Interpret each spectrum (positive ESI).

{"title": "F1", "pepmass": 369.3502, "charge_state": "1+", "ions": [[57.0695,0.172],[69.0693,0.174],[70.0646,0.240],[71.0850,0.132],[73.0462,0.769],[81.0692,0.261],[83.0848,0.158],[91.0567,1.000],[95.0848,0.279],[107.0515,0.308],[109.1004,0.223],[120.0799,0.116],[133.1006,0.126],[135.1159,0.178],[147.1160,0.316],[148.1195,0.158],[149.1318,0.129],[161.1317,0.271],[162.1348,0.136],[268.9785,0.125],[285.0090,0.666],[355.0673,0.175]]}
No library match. Formula: undetermined. Small ions: 161.1317 C12H17+, 149.1318 C11H17+, 147.1160 C11H15+, 135.1159 C10H15+, 133.1006 C10H13+, 120.0799 C8H10N+, 109.1004 C8H13+, 95.0848 C7H11+, 83.0848 C6H11+, 81.0692 C6H9+, 71.0850 C5H11+, 70.0646 C4H8N+, 69.0693 C5H9+, 57.0695 C4H9+. Often a marker: 70.0646 (proline immonium); isomers are possible. tR 8.6 min.

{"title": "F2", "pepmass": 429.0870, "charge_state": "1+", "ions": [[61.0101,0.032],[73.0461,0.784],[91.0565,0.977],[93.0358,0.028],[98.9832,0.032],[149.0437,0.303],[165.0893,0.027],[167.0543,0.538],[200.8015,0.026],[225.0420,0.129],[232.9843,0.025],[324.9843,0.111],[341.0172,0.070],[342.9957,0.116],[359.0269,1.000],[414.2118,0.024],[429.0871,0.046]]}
Likely siloxane background ion. tR 8.6 min.

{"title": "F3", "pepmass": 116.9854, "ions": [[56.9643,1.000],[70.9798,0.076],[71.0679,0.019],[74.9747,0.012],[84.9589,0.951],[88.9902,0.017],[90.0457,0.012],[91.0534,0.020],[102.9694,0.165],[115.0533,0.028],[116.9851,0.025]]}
Likely inorganic or metal-containing ion. tR 8.6 min.

{"title": "F4", "pepmass": 668.3699, "charge_state": "1+", "ions": [[60.0440,0.152,"C2H6NO+"],[70.0646,0.123,"C4H8N+"],[84.0803,0.091,"C5H10N+"],[86.0957,0.207,"C5H12N+"],[105.0651,0.203,"C3H9N2O2+"],[110.0705,1.000,"C5H8N3+"],[111.0739,0.239],[129.1015,0.105,"C6H13N2O+"],[159.0908,0.172,"C10H11N2+"],[216.0971,0.268],[223.1541,0.104,"C11H19N4O+"],[251.1492,0.090,"C12H19N4O2+"],[260.1124,0.121,"C12H14N5O2+"],[261.1165,0.099],[278.1243,0.152,"C14H18N2O4+•"],[279.1259,0.139],[280.1307,0.089,"C18H18NO2+"],[296.1343,0.257],[297.1368,0.278,"C21H17N2+"],[298.1400,0.173],[333.1897,0.074,"C17H25N4O3+"],[468.2435,0.076]]}
Ion C29H50N9O9+, likely [M+H]+ of C29H49N9O9; structure open. Class: Polypeptides. A better scan would help confirm this. tR 8.7 min.

{"title": "F5", "pepmass": 341.3042, "charge_state": "1+", "ions": [[55.0539,0.069,"C4H7+"],[57.0331,0.215,"C3H5O+"],[57.0695,0.733,"C4H9+"],[61.0100,0.054],[67.0537,0.084,"C5H7+"],[69.0694,0.099,"C5H9+"],[71.0850,0.499,"C5H11+"],[73.0462,0.764],[75.0257,0.032],[81.0692,0.145,"C6H9+"],[83.0849,0.129,"C6H11+"],[85.1006,0.261,"C6H13+"],[87.0434,0.042,"C4H7O2+"],[89.0590,0.109],[91.0567,1.000],[95.0848,0.210,"C7H11+"],[97.1005,0.087,"C7H13+"],[103.0383,0.090,"C4H7O3+"],[109.1004,0.108,"C8H13+"],[123.1157,0.045,"C9H15+"],[324.9855,0.099],[341.3041,0.389,"C21H41O3+ (precursor)"]]}
Ion formula C21H41O3+; adduct and structure open. tR 8.6 min.

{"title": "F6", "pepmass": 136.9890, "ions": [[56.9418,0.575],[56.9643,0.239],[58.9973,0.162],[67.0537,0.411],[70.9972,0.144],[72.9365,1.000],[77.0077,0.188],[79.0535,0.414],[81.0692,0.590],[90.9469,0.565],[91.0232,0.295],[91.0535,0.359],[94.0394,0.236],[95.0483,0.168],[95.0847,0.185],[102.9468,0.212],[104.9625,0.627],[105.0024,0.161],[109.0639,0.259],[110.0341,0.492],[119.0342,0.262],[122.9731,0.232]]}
Likely iron adduct ion: FeC2H9O3+. tR 8.5 min.

{"title": "F7", "pepmass": 690.3518, "charge_state": "1+", "ions": [[65.0747,0.138],[273.1109,0.145],[290.1223,0.282],[291.1245,0.205],[318.1159,0.251],[319.1194,0.157],[348.1622,0.150],[403.2097,0.141],[416.2434,0.142,"C13H34N7O8+"],[461.2483,0.156],[477.2215,0.189],[489.2255,0.260],[506.2327,0.389],[507.2336,0.824],[533.2907,0.163],[550.8761,0.136],[574.3146,0.479],[577.4053,0.134],[602.3058,0.183],[619.3190,0.143],[620.3186,1.000],[661.3360,0.195]]}
Ion C29H49N9NaO9+, likely [M+Na]+ of C29H49N9O9; structure open. Class: Polypeptides. Another ion of the same compound would help confirm this. tR 8.7 min.

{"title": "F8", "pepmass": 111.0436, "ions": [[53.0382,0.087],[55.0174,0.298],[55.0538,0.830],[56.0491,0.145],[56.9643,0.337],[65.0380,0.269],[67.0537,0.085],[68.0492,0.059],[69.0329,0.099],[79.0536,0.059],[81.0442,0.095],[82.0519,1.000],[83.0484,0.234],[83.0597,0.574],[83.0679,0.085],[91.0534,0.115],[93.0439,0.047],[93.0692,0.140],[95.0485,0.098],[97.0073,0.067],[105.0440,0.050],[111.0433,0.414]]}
Ion C6H7O2+, likely [M+H]+ of C6H6O2; structure open. tR 8.5 min.

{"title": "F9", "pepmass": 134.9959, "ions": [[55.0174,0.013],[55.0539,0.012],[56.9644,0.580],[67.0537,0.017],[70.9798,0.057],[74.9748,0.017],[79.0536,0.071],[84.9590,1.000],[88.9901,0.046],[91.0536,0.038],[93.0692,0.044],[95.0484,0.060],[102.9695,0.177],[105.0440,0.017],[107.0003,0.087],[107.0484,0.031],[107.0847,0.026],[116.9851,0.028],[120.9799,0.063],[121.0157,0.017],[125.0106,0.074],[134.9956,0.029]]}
Likely calcium adduct ion: CaC2H7O4+. tR 8.5 min.

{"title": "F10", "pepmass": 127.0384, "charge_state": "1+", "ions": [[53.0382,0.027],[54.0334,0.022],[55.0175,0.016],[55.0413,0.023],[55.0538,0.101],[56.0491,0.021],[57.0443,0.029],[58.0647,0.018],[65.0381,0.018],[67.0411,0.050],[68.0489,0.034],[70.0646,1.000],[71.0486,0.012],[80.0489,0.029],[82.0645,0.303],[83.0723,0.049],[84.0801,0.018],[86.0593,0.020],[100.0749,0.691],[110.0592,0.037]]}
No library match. Formula: undetermined. Small ions: 55.0538 C4H7+. tR 8.5 min.

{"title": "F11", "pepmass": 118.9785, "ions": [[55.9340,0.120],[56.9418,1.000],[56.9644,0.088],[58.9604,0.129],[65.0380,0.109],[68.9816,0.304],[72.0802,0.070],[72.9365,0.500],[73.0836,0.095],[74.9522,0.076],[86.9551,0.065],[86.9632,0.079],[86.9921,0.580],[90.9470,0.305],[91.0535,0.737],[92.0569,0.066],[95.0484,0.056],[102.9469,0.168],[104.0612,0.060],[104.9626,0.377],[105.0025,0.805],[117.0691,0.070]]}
Likely iron adduct ion: FeC2H7O2+. tR 8.6 min.

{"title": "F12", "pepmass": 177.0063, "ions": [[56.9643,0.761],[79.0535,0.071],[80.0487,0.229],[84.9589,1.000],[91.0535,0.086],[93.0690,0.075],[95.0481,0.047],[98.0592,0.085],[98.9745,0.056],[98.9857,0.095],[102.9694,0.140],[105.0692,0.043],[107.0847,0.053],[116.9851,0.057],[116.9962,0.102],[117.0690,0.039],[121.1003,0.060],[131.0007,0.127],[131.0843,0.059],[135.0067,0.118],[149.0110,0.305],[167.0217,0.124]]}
Likely calcium adduct ion: CaC4H9O5+. tR 8.5 min.

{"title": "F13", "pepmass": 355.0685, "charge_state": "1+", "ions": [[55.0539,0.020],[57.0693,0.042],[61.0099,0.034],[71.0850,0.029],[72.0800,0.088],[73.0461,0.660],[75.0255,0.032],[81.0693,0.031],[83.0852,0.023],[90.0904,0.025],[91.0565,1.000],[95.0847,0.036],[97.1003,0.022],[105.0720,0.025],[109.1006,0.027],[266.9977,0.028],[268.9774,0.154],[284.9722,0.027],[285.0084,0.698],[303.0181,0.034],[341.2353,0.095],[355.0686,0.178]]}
Likely metal adduct ion. tR 8.6 min.

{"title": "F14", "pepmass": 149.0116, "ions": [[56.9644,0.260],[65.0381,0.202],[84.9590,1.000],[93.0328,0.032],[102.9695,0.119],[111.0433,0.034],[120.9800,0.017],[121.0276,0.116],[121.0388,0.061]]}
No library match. Formula: undetermined. Neutral losses: C2H6O to 102.9695. tR 8.5 min.

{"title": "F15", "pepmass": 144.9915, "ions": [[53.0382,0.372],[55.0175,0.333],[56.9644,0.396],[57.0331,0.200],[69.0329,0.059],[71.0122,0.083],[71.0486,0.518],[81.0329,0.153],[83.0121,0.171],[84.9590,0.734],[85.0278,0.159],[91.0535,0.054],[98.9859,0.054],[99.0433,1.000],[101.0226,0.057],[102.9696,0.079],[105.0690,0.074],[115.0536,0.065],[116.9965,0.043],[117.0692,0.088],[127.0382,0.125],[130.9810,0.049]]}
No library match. Formula: undetermined. Small ions: 83.0121 C4H3O2+, 71.0122 C3H3O2+. tR 8.6 min.

{"title": "F16", "pepmass": 140.0701, "charge_state": "1+", "ions": [[55.0538,0.300,"C4H7+ loss of C3H3NO2"],[56.0491,0.198,"C3H6N+ loss of C4H4O2"],[58.0647,0.085,"C3H8N+ loss of C4H2O2"],[67.0537,0.081,"C5H7+ loss of C2H3NO2"],[68.0490,0.367,"C4H6N+ loss of C3H4O2"],[69.0331,0.104,"C4H5O+ loss of C3H5NO"],[69.0695,0.114,"C5H9+ loss of C2HNO2"],[70.0646,0.289,"C4H8N+ loss of C3H2O2"],[72.0438,0.129,"C3H6NO+ loss of C4H4O"],[72.0802,0.099],[82.0644,0.204,"C5H8N+ loss of C2H2O2"],[84.0801,0.885,"C5H10N+ loss of C2O2"],[86.0593,0.208,"C4H8NO+ loss of C3H2O"],[94.0645,0.091,"C6H8N+ loss of CH2O2"],[96.0436,0.228,"C5H6NO+ loss of C2H4O"],[96.0801,0.456,"C6H10N+ loss of CO2"],[100.0748,0.096],[112.0752,0.075,"C6H10NO+ loss of CO"],[114.0905,1.000],[115.0536,0.161],[124.0379,0.090,"C6H6NO2+ loss of CH4"],[124.0746,0.103]]}
Ion formula C7H10NO2+; adduct and structure open. tR 8.5 min.

{"title": "F17", "pepmass": 146.0804, "ions": [[55.0539,0.345,"C4H7+ loss of C2H5NO3"],[56.0491,0.396,"C3H6N+ loss of C3H6O3"],[58.0647,0.237,"C3H8N+ loss of C3H4O3"],[58.9946,0.380],[70.0646,0.346,"C4H8N+ loss of C2H4O3"],[81.0329,0.356,"C5H5O+ loss of CH7NO2"],[82.0645,0.677,"C5H8N+ loss of CH2O2 + H2O"],[83.0485,0.306,"C5H7O+ loss of CH5NO2"],[84.0438,0.226,"C4H6NO+ loss of C2H6O2"],[86.0593,0.267,"C4H8NO+ loss of C2H4O2"],[88.0209,0.529],[91.0536,0.588],[100.0210,0.277],[100.0466,0.353],[100.0750,0.963,"C5H10NO+ loss of CH2O2"],[100.1112,0.307],[110.0592,0.251,"C6H8NO+ loss of 2 H2O"],[117.0566,0.240],[118.0314,0.287],[118.0644,1.000],[128.0699,0.298,"C6H10NO2+ loss of H2O"],[146.0804,0.375,"C6H12NO3+ (precursor)"]]}
Ion formula probably C6H12NO3+. tR 8.5 min.

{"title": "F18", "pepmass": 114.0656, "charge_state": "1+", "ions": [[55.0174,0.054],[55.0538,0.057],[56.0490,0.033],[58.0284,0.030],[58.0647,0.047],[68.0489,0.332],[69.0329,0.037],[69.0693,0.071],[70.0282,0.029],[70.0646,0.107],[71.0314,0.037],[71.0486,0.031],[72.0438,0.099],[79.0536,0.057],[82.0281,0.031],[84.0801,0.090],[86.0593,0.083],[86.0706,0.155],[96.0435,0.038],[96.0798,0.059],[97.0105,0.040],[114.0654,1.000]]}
Ion C4H8N3O+, likely [M+H]+ of C4H7N3O; structure open. tR 8.6 min.

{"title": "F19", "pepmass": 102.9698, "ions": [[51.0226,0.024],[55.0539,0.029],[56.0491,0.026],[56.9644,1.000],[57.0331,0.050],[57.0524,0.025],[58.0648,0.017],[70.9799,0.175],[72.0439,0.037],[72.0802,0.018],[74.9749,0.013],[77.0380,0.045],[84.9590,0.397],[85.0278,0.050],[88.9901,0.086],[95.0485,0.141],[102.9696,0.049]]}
Likely calcium adduct ion: CaCH3O3+. tR 8.5 min.

{"title": "F20", "pepmass": 124.0388, "ions": [[53.0382,0.065,"C4H5+ loss of C2HNO2"],[54.0416,0.038],[55.0287,0.046],[55.0538,0.046],[59.9298,0.153],[59.9401,0.051],[65.0382,0.035],[67.0538,0.039],[68.0490,0.232,"C4H6N+ loss of C2O2"],[69.0441,0.058],[78.0332,0.103,"C5H4N+ loss of CH2O2"],[79.0536,0.092],[80.0488,0.333,"C5H6N+ loss of CO2"],[81.0522,0.473],[81.0570,0.075],[82.0645,0.055],[96.0437,0.895,"C5H6NO+ loss of CO"],[96.0801,0.092],[97.0470,0.124],[109.0513,0.046],[112.0385,0.972],[124.0384,1.000,"C6H6NO2+ (precursor)"]]}
Ion C6H6NO2+, likely [M+H]+ of C6H5NO2; structure open. tR 8.7 min.

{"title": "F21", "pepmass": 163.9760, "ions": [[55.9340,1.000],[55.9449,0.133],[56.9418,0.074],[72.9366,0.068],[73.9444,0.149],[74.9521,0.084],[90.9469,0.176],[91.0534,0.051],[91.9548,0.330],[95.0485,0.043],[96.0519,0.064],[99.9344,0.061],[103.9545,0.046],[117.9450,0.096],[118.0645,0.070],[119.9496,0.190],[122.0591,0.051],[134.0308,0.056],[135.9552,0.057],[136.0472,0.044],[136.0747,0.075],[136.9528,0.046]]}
Likely inorganic or metal-containing ion. tR 8.6 min.

{"title": "F22", "pepmass": 313.2726, "charge_state": "1+", "ions": [[55.0538,0.108,"C4H7+"],[57.0331,0.343,"C3H5O+"],[57.0694,1.000,"C4H9+"],[67.0537,0.122,"C5H7+"],[69.0693,0.146,"C5H9+"],[71.0849,0.522,"C5H11+"],[73.0464,0.035],[81.0692,0.177,"C6H9+"],[83.0848,0.149,"C6H11+"],[84.9590,0.059],[85.1004,0.332,"C6H13+"],[89.0589,0.048],[95.0848,0.285,"C7H11+"],[97.1005,0.091,"C7H13+"],[103.0747,0.039],[109.1003,0.147,"C8H13+"],[123.1159,0.062,"C9H15+"],[257.2477,0.055],[283.0292,0.114],[299.0605,0.351],[300.0606,0.037],[313.2726,0.420,"C19H37O3+ (precursor)"]]}
Tentatively the lipid MG 16:0 (C19H38O4, [M+H-H2O]+). tR 8.6 min.

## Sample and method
Sample origin: Homo sapiens
Instrument: Orbitrap Fusion Lumos
Study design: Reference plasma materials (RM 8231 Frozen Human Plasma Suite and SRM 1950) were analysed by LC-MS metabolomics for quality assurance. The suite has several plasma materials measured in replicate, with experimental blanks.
Method: C18 HSS T3, positive mode
Group: suite 3 material C
Material: plasma (NIST RM 8231 suite)
Extract: cold ethanol protein precipitation
Dataset: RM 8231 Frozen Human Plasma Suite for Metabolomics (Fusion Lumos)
